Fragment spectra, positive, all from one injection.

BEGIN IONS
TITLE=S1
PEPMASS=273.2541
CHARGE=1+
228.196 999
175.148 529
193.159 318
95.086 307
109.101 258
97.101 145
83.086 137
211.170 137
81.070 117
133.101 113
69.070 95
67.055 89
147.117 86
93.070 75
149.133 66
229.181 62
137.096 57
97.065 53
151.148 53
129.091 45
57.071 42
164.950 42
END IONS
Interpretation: Tentative formulas, best first: C15H33N2O2+, score 0.16. Mass differences fit C2H7N to 228.196. Low-mass fragments fit 151.148 C11H19+, 109.101 C8H13+, 97.101 C7H13+, 95.086 C7H11+, 83.086 C6H11+, 81.070 C6H9+, 69.070 C5H9+, 67.055 C5H7+. Observed at 9.6 min.

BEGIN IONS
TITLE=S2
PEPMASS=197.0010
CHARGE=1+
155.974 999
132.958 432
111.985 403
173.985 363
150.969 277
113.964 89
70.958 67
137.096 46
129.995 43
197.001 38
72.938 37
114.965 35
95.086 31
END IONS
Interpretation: Reads as inorganic or metal-containing ion. Confidence 0.80. Observed at 9.6 min.

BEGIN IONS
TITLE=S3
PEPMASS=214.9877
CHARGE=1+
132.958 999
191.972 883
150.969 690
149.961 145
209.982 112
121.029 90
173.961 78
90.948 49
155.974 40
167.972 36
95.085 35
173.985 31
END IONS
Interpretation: Reads as inorganic or metal-containing ion. Confidence 0.80. Observed at 9.7 min.

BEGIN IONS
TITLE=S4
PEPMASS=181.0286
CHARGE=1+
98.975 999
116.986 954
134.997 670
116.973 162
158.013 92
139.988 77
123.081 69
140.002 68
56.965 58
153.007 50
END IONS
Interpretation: Reads as inorganic or metal-containing ion. Confidence 0.80. Observed at 9.7 min.

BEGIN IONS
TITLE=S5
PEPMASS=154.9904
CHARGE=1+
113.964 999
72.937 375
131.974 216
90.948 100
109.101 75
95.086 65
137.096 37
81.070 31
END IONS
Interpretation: Reads as inorganic or metal-containing ion. Confidence 0.80. Observed at 9.7 min.

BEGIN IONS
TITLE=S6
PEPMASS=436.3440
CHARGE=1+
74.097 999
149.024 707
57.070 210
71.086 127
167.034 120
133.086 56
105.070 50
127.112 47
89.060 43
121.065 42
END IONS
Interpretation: The ion is C26H46NO4+. Likely class: Benzene and substituted derivatives. A better scan would help confirm this. Confidence 0.97. Observed at 9.7 min.
Assigned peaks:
167.034: C8H7O4+
149.024: C8H5O3+
127.112: C8H15O+
121.065: C8H9O+
105.070: C8H9+
71.086: C5H11+
57.070: C4H9+

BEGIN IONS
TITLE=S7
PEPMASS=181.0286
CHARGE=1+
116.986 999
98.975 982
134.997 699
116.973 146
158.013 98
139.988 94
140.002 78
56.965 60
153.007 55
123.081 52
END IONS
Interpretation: Reads as inorganic or metal-containing ion. Confidence 0.80. Observed at 9.8 min.

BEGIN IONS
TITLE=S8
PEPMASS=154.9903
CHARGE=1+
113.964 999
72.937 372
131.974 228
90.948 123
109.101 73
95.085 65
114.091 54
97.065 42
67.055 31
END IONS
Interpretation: Reads as inorganic or metal-containing ion. Confidence 0.80. Observed at 9.8 min.

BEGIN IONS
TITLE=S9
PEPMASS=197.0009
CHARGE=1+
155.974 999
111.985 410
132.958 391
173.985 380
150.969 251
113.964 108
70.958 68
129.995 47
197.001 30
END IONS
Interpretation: Reads as inorganic or metal-containing ion. Confidence 0.80. Observed at 9.8 min.

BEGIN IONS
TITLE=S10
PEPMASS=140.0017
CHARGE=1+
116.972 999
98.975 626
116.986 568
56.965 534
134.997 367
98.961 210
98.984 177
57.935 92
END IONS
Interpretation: Reads as inorganic or metal-containing ion. Confidence 0.80. Observed at 9.8 min.

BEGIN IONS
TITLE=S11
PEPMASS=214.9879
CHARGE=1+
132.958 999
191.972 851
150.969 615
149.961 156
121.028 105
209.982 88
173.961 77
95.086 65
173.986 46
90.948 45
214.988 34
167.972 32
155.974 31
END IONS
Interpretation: Reads as inorganic or metal-containing ion. Confidence 0.80. Observed at 9.8 min.

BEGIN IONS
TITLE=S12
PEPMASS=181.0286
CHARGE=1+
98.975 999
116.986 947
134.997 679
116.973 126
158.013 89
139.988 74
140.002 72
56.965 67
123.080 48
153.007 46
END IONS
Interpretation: Reads as inorganic or metal-containing ion. Confidence 0.80. Observed at 9.8 min.

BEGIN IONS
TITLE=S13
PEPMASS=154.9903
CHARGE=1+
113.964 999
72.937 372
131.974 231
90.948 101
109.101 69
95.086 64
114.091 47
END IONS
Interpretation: Reads as inorganic or metal-containing ion. Confidence 0.80. Observed at 9.9 min.

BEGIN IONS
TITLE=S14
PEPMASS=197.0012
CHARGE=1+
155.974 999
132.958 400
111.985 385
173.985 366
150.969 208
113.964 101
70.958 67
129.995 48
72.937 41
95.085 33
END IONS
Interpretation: Reads as inorganic or metal-containing ion. Confidence 0.80. Observed at 9.9 min.

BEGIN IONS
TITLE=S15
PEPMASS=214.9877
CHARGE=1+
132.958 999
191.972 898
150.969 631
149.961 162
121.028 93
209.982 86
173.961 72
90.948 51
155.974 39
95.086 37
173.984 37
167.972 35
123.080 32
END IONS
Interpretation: Reads as inorganic or metal-containing ion. Confidence 0.80. Observed at 9.9 min.

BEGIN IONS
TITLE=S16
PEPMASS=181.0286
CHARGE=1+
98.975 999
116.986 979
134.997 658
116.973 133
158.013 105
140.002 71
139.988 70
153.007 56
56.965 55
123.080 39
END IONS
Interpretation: Reads as inorganic or metal-containing ion. Confidence 0.80. Observed at 9.9 min.

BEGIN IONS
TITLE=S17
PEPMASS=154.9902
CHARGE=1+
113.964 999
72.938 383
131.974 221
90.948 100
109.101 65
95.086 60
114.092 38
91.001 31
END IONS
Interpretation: Reads as inorganic or metal-containing ion. Confidence 0.80. Observed at 10.0 min.

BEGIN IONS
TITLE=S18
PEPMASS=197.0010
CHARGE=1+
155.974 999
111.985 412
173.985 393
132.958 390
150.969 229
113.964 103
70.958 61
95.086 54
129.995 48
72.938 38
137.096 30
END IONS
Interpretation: Reads as inorganic or metal-containing ion. Confidence 0.80. Observed at 10.0 min.

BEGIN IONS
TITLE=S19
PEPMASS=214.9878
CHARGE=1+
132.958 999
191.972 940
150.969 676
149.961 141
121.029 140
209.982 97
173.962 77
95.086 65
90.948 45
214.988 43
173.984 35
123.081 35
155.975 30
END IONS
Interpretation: Reads as inorganic or metal-containing ion. Confidence 0.80. Observed at 10.0 min.

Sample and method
Acquired on: Q Exactive
Sample metadata: method: C18 reverse phase, positive mode, Q Exactive; run type: blank
Dataset: Bacteroides thetaiotaomicron and burger ingredients
